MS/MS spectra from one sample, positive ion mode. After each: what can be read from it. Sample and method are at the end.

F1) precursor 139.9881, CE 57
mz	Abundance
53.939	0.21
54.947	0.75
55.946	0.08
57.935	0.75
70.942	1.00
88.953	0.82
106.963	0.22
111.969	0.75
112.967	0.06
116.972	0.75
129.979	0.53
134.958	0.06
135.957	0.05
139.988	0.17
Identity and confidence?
Reads as inorganic or metal-containing ion. Confidence 0.80. The spectrum may be mixed. Retention 3.7 min.

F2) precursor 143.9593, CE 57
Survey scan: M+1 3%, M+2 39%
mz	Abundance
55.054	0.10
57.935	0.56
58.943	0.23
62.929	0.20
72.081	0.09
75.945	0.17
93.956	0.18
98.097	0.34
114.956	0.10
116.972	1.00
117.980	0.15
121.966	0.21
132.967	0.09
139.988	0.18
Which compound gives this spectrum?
Reads as inorganic or metal-containing ion. Confidence 0.80. Retention 3.7 min.

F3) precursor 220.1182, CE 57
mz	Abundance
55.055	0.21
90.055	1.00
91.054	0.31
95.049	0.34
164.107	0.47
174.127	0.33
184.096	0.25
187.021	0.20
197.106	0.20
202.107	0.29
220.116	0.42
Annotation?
[M+H]+ of C9H17NO5; a weak lead is pantothenic acid, CC(C)(CO)C(O)C(=O)NCCC(=O)O or something close to it. Confidence 0.63. Retention 3.3 min.
Assigned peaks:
- 220.116 precursor
- 202.107 C9H16NO4+ (H2O lost)
- 184.096 C9H14NO3+ (2 H2O lost)
- 95.049 C6H7O+
- 91.054 C7H7+
- 90.055 C3H8NO2+
- 55.055 C4H7+
Possible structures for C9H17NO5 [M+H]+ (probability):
- pantothenic acid, CC(C)(CO)C(O)C(=O)NCCC(=O)O 0.47
- none of these 0.53

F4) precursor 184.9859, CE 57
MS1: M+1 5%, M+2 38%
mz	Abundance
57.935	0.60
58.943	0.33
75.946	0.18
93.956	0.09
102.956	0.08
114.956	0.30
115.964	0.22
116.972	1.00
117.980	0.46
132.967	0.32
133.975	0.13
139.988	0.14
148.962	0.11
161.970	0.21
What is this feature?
Reads as inorganic or metal-containing ion. Confidence 0.80. Retention 3.5 min.

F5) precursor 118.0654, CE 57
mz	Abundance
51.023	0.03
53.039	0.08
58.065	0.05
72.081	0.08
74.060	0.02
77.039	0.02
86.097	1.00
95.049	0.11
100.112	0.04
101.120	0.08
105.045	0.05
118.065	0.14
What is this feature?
Composition C8H8N+; not identified further. Much of the strong signal is not assigned to this ion. The spectrum may be mixed. Retention 3.8 min.

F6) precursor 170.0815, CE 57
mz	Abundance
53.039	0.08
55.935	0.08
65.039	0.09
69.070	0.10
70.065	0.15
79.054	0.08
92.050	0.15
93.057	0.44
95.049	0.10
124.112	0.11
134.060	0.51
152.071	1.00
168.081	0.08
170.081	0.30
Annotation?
[M+H]+ of C8H11NO3, probably pyridoxine, Cc1ncc(CO)c(CO)c1O. Class: Pyridines and derivatives. Confidence 0.84. The spectrum may be mixed. Retention 3.5 min.
Assigned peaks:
- 170.081 precursor
- 152.071 C8H10NO2+ (H2O lost)
- 134.060 C8H8NO+ (2 H2O lost)
- 95.049 C6H7O+ (C2H5NO2 lost)
- 93.057 C6H7N+•
- 92.050 C6H6N+ (C2H6O3 lost)
- 79.054 C6H7+ (C2H5NO3 lost)
- 70.065 C4H8N+
- 69.070 C5H9+
- 65.039 C5H5+
- 53.039 C4H5+
Possible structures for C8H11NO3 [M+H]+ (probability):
- pyridoxine, Cc1ncc(CO)c(CO)c1O 0.84
- none of these 0.16

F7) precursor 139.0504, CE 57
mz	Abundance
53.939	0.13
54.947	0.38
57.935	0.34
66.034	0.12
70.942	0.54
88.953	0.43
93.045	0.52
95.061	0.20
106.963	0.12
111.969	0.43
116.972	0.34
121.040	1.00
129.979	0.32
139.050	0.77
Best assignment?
Ion C6H7N2O2+, likely [M+H]+ of C6H6N2O2; structure open. The spectrum may be mixed. Retention 3.5 min.

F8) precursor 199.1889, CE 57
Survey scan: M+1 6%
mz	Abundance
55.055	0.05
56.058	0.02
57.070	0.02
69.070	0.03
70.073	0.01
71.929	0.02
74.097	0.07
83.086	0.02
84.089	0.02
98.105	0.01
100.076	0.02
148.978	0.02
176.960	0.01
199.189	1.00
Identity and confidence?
Low-mass fragments fit 74.097 C4H12N+. Retention 3.6 min.

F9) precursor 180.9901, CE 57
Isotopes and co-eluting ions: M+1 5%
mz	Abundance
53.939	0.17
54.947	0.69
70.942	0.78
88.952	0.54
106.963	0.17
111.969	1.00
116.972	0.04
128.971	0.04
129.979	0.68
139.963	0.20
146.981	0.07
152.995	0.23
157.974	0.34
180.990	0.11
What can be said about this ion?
Reads as inorganic or metal-containing ion. Confidence 0.80. Retention 3.3 min.

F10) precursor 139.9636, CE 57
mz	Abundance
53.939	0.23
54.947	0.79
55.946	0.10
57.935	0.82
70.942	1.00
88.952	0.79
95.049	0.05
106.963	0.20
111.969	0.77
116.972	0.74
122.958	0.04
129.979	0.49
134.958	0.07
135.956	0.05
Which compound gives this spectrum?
Reads as inorganic or metal-containing ion. Confidence 0.80. The spectrum may be mixed. Retention 3.6 min.

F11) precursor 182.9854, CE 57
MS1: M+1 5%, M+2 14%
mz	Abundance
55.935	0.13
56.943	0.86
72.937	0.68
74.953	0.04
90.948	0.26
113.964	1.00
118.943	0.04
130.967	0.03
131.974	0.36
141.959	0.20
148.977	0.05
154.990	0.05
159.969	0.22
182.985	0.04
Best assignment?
Reads as inorganic or metal-containing ion. Confidence 0.80. Retention 3.4 min.

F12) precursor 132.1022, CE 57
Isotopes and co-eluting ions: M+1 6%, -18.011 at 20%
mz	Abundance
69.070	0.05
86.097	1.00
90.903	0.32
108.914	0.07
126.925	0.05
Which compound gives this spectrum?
[M+H]+ of C6H13NO2; a weak lead is Leucine, CC(C)CC(N)C(=O)O or something close to it. Class: Carboxylic acids and derivatives. Confidence 0.55. Retention 3.7 min.
Assigned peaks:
- 86.097 C5H12N+ (CH2O2 lost)
- 69.070 C5H9+ (CH5NO2 lost)
Possible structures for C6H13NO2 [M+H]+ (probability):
- Leucine, CC(C)CC(N)C(=O)O 0.55
- Isoleucine, CCC(C)C(N)C(=O)O 0.10
- none of these 0.35

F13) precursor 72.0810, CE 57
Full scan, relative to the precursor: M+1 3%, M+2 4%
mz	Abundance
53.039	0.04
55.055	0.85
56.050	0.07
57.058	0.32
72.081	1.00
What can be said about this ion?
Ion C4H10N+, likely [M+H]+ of C4H9N; structure open. Confidence 0.92. Retention 3.8 min.
Assigned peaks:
- 72.081 precursor
- 56.050 C3H6N+ (CH4 lost)
- 55.055 C4H7+ (NH3 lost)
Possible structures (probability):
- Pyrrolidine, C1CCNC1 as [M+H]+ 0.25
- 1-amino-2-methylpropan-2-ol, CC(C)(O)CN as [M+H-H2O]+ 0.05
- none of these 0.70

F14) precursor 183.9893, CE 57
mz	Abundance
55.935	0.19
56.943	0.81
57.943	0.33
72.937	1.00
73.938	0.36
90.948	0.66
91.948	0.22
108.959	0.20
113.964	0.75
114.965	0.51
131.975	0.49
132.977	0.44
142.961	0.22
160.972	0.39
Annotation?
Reads as inorganic or metal-containing ion. Confidence 0.80. Retention 3.7 min.

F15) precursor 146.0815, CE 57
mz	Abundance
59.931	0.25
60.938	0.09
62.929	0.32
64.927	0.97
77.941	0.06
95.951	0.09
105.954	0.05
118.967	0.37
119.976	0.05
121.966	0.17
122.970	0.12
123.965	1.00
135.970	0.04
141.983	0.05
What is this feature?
Reads as inorganic or metal-containing ion. A better scan would help confirm this. Confidence 0.78. The spectrum may be mixed. Retention 3.3 min.

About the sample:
Source given for the study: Eggerthella lenta
Instrument: Thermo Q Exactive HF hybrid Orbitrap
This injection: chromatography: HILIC; ACQUITY UPLC BEH Amide (150 x 2.1mm,1.7um); strain: c; arg group: HR; sample: HR_c_TP4i_3; time: 56
Dataset: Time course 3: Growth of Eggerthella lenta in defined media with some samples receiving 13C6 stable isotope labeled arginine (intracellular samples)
